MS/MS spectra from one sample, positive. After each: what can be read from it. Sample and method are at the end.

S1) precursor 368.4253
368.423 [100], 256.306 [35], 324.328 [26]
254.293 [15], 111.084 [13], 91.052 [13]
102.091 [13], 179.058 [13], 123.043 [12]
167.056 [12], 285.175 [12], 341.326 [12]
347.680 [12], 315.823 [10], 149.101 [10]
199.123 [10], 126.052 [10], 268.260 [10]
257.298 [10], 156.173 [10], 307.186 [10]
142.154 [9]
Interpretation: Likely formula C25H54N ([M]+, ion C25H54N+). Much of the strong signal is not assigned to this ion. It comes off at 8.2 min.

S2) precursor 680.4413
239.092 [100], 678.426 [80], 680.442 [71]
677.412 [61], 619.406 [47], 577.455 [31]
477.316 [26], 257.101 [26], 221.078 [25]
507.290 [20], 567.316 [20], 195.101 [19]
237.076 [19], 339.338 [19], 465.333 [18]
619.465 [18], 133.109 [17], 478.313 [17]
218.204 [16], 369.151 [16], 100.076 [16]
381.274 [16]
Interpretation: Not annotated. It comes off at 10.0 min.

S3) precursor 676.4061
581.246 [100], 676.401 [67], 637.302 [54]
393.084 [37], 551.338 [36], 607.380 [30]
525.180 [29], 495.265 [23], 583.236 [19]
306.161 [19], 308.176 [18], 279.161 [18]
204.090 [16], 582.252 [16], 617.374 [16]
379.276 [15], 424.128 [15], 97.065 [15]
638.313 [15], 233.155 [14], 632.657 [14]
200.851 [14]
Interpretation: No confident match or formula. It comes off at 8.7 min.

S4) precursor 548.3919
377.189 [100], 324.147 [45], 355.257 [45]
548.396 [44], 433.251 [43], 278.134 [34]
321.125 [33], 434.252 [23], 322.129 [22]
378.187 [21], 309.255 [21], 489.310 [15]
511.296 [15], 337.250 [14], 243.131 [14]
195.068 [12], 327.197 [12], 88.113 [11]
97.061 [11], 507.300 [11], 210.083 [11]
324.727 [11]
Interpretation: Small ions: 88.113 C5H14N+. It comes off at 9.9 min.

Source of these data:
MS platform: maXis
Run details: run type: blank
Title: CF Strains ASM Media
